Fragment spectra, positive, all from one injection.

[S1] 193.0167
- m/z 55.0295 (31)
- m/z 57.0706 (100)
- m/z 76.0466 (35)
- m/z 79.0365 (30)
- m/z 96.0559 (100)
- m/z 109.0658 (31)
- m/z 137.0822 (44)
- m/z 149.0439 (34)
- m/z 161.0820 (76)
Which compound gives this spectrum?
Reads as magnesium adduct ion (MgC8H9O2S+). This scan alone may not settle the call. RT = 919 s

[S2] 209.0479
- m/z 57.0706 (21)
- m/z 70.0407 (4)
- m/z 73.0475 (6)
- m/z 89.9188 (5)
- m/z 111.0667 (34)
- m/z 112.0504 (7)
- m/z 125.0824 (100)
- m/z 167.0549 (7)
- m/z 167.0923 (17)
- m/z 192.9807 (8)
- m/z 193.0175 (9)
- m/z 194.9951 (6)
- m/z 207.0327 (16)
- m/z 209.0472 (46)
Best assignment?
By mass alone: 111.0667 C4H7N4+. Formula: undetermined. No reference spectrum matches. RT = 922 s

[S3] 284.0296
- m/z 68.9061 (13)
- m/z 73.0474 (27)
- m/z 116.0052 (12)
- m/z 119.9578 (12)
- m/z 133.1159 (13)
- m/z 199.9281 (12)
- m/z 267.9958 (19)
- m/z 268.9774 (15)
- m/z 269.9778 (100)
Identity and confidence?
Reads as inorganic or metal-containing ion. RT = 922 s

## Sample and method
Source given for the study: environmental samples
MS platform: Q Exactive
Study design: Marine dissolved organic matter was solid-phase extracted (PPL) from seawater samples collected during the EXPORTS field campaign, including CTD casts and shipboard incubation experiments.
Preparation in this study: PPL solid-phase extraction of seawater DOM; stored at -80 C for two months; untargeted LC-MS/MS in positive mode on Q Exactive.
Setting: CTD cast seawater
Material: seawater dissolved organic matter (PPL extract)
Method: LC-MS/MS positive mode, Q Exactive
Study: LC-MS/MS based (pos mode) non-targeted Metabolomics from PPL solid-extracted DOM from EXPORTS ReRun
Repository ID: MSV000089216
